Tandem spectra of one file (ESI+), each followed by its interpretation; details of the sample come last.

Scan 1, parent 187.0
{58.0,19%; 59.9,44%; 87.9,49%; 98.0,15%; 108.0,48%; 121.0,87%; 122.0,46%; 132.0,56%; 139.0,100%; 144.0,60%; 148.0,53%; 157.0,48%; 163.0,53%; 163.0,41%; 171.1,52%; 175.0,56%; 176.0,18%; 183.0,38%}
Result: Reads as inorganic or metal-containing ion. RT 13.8 min.

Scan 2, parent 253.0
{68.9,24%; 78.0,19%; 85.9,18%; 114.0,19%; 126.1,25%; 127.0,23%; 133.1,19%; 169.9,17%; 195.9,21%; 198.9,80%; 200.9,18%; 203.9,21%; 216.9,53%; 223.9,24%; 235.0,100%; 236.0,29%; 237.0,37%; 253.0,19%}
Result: Reads as inorganic or metal-containing ion. RT 13.7 min.

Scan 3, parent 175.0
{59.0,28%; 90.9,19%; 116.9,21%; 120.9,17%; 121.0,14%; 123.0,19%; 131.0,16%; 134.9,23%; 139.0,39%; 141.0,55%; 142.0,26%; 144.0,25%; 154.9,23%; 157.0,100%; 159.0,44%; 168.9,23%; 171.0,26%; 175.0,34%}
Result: Reads as inorganic or metal-containing ion. RT 13.6 min.

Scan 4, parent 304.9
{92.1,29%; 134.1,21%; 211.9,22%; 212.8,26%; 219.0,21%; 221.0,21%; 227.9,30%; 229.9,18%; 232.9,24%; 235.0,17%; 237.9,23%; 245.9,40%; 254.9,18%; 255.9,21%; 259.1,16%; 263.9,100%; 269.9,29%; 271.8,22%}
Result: Reads as inorganic or metal-containing ion. RT 14.0 min.

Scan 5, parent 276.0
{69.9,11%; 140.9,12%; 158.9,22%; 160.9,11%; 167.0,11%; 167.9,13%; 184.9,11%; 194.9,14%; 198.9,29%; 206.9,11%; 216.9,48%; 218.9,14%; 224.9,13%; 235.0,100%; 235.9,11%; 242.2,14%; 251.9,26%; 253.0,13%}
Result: Reads as inorganic or metal-containing ion. RT 13.9 min.

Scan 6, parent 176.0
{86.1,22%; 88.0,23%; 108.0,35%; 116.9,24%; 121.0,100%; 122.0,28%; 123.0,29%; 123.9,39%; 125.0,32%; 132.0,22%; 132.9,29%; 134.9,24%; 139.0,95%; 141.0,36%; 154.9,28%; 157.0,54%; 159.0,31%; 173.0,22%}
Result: Reads as inorganic or metal-containing ion. RT 14.0 min.

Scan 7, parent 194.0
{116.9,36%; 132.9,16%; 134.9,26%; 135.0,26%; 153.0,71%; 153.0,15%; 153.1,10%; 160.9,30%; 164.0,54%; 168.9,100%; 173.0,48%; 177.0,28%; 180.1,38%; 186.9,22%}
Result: Reads as inorganic or metal-containing ion. RT 13.8 min.

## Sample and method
Source given for the study: Bryozoan and Tunicates
Acquired on: maXis
Study design: Extracts of bryozoan and tunicate invertebrates from a reef were profiled by UPLC-MS/MS for molecular networking.
Preparation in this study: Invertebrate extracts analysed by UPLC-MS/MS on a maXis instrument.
Sample: method: UPLC-MS/MS, maXis; material: invertebrate extract (bryozoan or tunicate)
Data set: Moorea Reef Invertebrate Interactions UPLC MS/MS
Keywords: SILAC, Yeast
Accession: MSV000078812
